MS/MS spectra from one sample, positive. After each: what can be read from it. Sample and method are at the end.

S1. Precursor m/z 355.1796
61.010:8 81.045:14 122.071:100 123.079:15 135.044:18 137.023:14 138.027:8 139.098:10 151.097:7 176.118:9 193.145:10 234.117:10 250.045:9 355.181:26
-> By mass alone: 151.097 C7H11N4+, 122.071 C6H8N3+, 81.045 C4H5N2+. No formula scored well. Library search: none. Retention 229 s.

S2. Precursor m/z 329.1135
73.881:5 79.054:14[C6H7+] 103.054:98[C8H7+] 105.070:5[C8H9+] 107.049:47[C7H7O+] 121.064:6[C8H9O+] 129.969:5 131.049:69[C9H7O+] 159.827:5 164.034:65[C8H6NO3+] 242.080:7[C14H12NO3+ loss of C3H5NO2] 284.094:8 312.088:100
-> Best ion formula, uncertain: C17H17N2O5+. Retention 280 s.
Candidates for C17H13NO5 [M+NH4]+, with the chance of each: 2-(1,3-dioxoisoindol-2-yl)oxy-3-phenylpropanoic acid, O=C(O)C(Cc1ccccc1)ON1C(=O)c2ccccc2C1=O, p=21% | none of these, p=79%

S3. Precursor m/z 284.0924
57.070:6 70.065:12[C4H8N+] 109.102:7 130.065:100[C9H8N+] 132.081:11[C9H10N+] 138.079:9 168.081:9[C12H10N+] 192.087:6 213.079:8 232.948:8 269.070:10 284.093:41[C16H14NO4+ precursor]
-> Best ion formula, uncertain: C16H14NO4+. This ion alone may not settle the call. Retention 193 s.

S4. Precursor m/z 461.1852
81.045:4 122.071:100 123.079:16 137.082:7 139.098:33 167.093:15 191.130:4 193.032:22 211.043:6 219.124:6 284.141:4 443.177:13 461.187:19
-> By mass alone: 167.093 C7H11N4O+, 139.098 C6H11N4+, 122.071 C6H8N3+. Ranked ion formulas (unconfirmed): C22H29N4O5S+ (score 0.12, explains 81%). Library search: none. Retention 198 s.

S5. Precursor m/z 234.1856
105.070:7[C8H9+] 162.128:11[C11H16N+ loss of C4H8O] 163.136:38[C11H17N+•] 176.143:18[C12H18N+ loss of C3H6O] 190.123:14[C12H16NO+ loss of C3H8] 234.186:100[C15H24NO+ precursor]
-> Ion C15H24NO+, likely [M+H]+ of C15H23NO; structure open. Retention 291 s.

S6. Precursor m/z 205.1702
70.065:6[C4H8N+] 82.065:14[C5H8N+] 91.054:12[C7H7+] 92.057:8 94.028:18 94.065:17[C6H8N+] 112.112:15[C7H14N+ loss of C6H7N] 120.080:20[C8H10N+ loss of C5H11N] 122.096:15[C8H12N+ loss of C5H9N] 132.081:12[C9H10N+ loss of C4H11N] 134.096:37[C9H12N+ loss of C4H9N] 136.112:21[C9H14N+ loss of C4H7N] 147.091:34[C9H11N2+ loss of C4H10] 205.170:100[C13H21N2+ precursor]
-> Ion C13H21N2+, likely [M+H]+ of C13H20N2; structure open. Retention 258 s.

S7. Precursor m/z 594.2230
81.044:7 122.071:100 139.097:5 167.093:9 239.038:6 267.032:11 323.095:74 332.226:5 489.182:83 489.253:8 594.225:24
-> By mass alone: 122.071 C6H8N3+, 81.044 C4H5N2+. Ranked ion formulas (unconfirmed): C20H37N5NaO14+ (score 0.30, explains 94%). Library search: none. Retention 243 s.

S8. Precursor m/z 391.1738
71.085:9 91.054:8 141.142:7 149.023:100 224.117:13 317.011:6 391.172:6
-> By mass alone: 91.054 C7H7+, 71.085 C5H11+. Ranked ion formulas (unconfirmed): C19H28NaO7+ (score 0.11, explains 79%). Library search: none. Retention 401 s.

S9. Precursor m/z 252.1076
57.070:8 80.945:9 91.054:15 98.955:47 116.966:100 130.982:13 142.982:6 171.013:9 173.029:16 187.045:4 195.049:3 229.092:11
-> By mass alone: 57.070 C4H9+. No formula scored well. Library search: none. Retention 192 s.

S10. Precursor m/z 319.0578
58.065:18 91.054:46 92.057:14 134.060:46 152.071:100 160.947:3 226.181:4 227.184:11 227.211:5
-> By mass alone: 152.071 C8H10NO2+, 91.054 C7H7+, 58.065 C3H8N+. Often a marker: 91.054 (benzyl or tropylium); isomers are possible. Ranked ion formulas (unconfirmed): C15H15N2O2S2+ (score 0.36, explains 75%). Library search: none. Retention 334 s.

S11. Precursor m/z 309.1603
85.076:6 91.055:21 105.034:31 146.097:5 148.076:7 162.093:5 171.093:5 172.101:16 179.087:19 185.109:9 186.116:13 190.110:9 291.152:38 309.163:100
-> By mass alone: 91.055 C7H7+, 85.076 C4H9N2+. Often a marker: 91.055 (benzyl or tropylium); isomers are possible. No formula scored well. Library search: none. Retention 287 s.

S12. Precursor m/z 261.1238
68.050:19[C4H6N+] 70.065:24[C4H8N+] 86.060:35[C4H8NO+] 98.061:7[C5H8NO+] 107.050:10[C7H7O+] 114.056:17[C5H8NO2+] 120.081:100[C8H10N+] 136.077:18[C8H10NO+] 155.082:4 170.070:4 201.056:11 229.052:15 261.126:6[C14H17N2O3+ precursor]
-> cyclo(tyrosyl-prolyl), O=C1NC(Cc2ccc(O)cc2)C(=O)N2CCCC12 or a close isomer (C14H16N2O3, [M+H]+). Likely class: Carboxylic acids and derivatives. This scan alone may not settle the call. Retention 282 s.
Candidates for C14H16N2O3 [M+H]+, with the chance of each: cyclo(tyrosyl-prolyl), O=C1NC(Cc2ccc(O)cc2)C(=O)N2CCCC12, p=93% | none of these, p=7%

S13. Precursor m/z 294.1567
192.088:100[C8H10N5O+] 192.108:4 220.083:12[C9H10N5O2+ loss of C4H10O] 238.095:8 294.156:12[C13H20N5O3+ precursor]
-> Best ion formula, uncertain: C13H20N5O3+. Retention 271 s.

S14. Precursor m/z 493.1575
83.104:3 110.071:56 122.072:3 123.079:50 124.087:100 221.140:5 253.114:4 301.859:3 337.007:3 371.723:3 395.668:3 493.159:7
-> By mass alone: 124.087 C6H10N3+, 110.071 C5H8N3+. Often a marker: 110.071 (histidine immonium); isomers are possible. Ranked ion formulas (unconfirmed): C21H25N4O10+ (score 0.28, explains 81%). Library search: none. Retention 249 s.

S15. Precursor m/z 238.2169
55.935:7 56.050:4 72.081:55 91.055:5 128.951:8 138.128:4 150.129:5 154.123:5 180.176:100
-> Best ion formula, uncertain: C15H28NO+. Retention 346 s.

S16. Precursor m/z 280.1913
58.065:71[C3H8N+] 85.028:5[C4H5O2+] 91.054:100[C7H7+] 98.955:8 107.049:15[C7H7O+] 116.966:17 126.950:15 136.112:7[C9H14N+] 137.115:10 144.961:16 172.134:5[C9H18NO2+] 180.066:5[C9H10NO3+] 220.060:6 280.191:13[C16H26NO3+ precursor]
-> Best ion formula, uncertain: C16H26NO3+. Retention 195 s.

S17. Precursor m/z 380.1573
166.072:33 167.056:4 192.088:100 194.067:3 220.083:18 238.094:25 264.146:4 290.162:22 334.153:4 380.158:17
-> Ranked ion formulas (unconfirmed): C16H22N5O6+ (score 0.65, explains 89%). The first would be C16H21N5O6 as [M+H]+. Under C16H22N5O6+: assigned ions: 290.162 C14H20N5O2+, 264.146 C12H18N5O2+, 238.094 C9H12N5O3+, 220.083 C9H10N5O2+, 192.088 C8H10N5O+, 167.056 C6H7N4O2+, 166.072 C6H8N5O+. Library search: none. Retention 230 s.

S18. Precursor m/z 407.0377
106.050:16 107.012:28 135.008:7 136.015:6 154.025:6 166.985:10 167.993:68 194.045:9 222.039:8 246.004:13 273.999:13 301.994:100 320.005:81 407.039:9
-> By mass alone: 106.050 C3H8NO3+. Ranked ion formulas (unconfirmed): C17H15N2O6S2+ (score 0.13, explains 89%). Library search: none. Retention 382 s.

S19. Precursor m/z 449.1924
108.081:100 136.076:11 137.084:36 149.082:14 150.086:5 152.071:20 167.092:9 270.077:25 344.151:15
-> By mass alone: 167.092 C7H11N4O+, 152.071 C8H10NO2+, 149.082 C7H9N4+, 136.076 C8H10NO+, 108.081 C7H10N+. No formula scored well. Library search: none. Retention 308 s.

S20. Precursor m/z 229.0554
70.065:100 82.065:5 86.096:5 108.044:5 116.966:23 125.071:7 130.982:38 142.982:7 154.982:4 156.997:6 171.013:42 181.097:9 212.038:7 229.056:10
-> No formula scored well. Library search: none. Retention 190 s.

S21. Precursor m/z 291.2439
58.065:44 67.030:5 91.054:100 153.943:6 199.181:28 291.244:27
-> Ranked ion formulas (unconfirmed): C18H31N2O+ (score 0.61, explains 82%). The first would be C18H30N2O as [M+H]+. Under C18H31N2O+: assigned ions: 199.181 C11H23N2O+, 91.054 C7H7+, 58.065 C3H8N+. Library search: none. Retention 254 s.

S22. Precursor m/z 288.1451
69.033:34[C4H5O+] 81.070:29[C6H9+] 87.031:26 98.096:66[C6H12N+] 99.080:31[C6H11O+] 126.091:100[C7H12NO+] 127.039:29[C6H7O3+] 144.102:24[C7H14NO2+] 156.102:19[C8H14NO2+] 161.068:26 188.092:26[C8H14NO4+] 242.139:25[C12H20NO4+ loss of CH2O2] 270.135:35 288.145:91[C13H22NO6+ precursor]
-> Best ion formula, uncertain: C13H22NO6+. Retention 173 s.

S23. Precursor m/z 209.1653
55.054:4 68.049:5[C4H6N+] 69.070:4 70.065:29[C4H8N+] 72.081:100[C4H10N+] 80.049:12[C5H6N+] 86.096:5[C5H12N+] 108.044:10[C6H6NO+] 122.096:12[C8H12N+ loss of C4H9NO] 136.040:5 136.112:10[C9H14N+ loss of C3H7NO] 140.107:9[C8H14NO+ loss of C4H7N] 150.091:7[C9H12NO+ loss of C3H9N] 209.166:18[C12H21N2O+ precursor]
-> Ion C12H21N2O+, likely [M+H]+ of C12H20N2O; structure open. Retention 189 s.

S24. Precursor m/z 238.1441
55.934:10 57.070:48[C4H9+] 72.081:100[C4H10N+] 85.065:6[C5H9O+] 98.060:6[C5H8NO+] 105.070:5[C8H9+] 154.086:14[C8H12NO2+ loss of C5H8O] 154.122:6[C9H16NO+ loss of C4H4O2] 162.091:9[C10H12NO+ loss of C3H8O2] 180.175:14 192.103:5[C11H14NO2+ loss of C2H6O] 192.138:9[C12H18NO+ loss of CH2O2] 220.134:56 238.144:21[C13H20NO3+ precursor]
-> Ion C13H20NO3+, likely [M+H]+ of C13H19NO3; structure open. Retention 359 s.

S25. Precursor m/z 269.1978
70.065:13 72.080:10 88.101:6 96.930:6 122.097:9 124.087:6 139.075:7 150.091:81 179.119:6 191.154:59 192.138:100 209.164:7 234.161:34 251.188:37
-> Mass differences fit H2O + NH3 to 234.161. By mass alone: 150.091 C9H12NO+, 124.087 C6H10N3+, 122.097 C8H12N+, 72.080 C4H10N+, 70.065 C4H8N+. Ranked ion formulas (unconfirmed): C13H25N4O2+ (score 0.34, explains 65%). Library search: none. Retention 220 s.

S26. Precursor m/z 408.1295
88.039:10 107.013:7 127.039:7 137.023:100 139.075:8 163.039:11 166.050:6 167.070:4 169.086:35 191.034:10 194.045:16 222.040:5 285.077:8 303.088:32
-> By mass alone: 169.086 C9H13O3+, 139.075 C8H11O2+, 127.039 C6H7O3+, 88.039 C3H6NO2+. No formula scored well. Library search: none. Retention 398 s.

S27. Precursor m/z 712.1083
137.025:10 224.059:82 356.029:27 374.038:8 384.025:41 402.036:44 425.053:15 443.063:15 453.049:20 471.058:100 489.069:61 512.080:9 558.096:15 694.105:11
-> Ranked ion formulas (unconfirmed): C20H31N3O23P+ (score 0.12, explains 96%). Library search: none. Retention 284 s.

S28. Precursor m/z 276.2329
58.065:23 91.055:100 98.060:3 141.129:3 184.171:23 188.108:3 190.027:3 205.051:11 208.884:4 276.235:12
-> Ranked ion formulas (unconfirmed): C18H30NO+ (score 0.86, explains 48%). Under C18H30NO+: peaks explained: 91.055 C7H7+, 58.065 C3H8N+. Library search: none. Retention 337 s.

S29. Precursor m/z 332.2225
65.192:4 91.054:100[C7H7+] 136.547:3 172.605:3 240.160:14 292.442:3 332.224:14[C20H30NO3+ precursor]
-> Composition C20H30NO3+; not identified further. Retention 306 s.

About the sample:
Source: Escherichia coli
Acquired on: Orbitrap ID-X
Preparation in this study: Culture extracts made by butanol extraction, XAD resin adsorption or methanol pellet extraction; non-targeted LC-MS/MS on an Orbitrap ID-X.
Sample metadata: method: Orbitrap ID-X LC-MS/MS; extract: butanol
Data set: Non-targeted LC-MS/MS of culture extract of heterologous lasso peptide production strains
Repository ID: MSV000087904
